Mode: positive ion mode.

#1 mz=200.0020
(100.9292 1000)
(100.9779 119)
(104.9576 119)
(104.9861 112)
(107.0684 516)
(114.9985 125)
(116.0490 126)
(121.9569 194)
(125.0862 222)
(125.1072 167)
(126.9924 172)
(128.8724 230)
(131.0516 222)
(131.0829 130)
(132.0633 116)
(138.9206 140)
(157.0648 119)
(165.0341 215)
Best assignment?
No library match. Formula: undetermined. RT = 13 s

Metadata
Listed for the study as a whole: rat, mouse
MS platform: 6530 QTOF/MS
Preparation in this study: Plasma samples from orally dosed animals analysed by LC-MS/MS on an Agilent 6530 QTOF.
Material: plasma
Time: 1 h
Data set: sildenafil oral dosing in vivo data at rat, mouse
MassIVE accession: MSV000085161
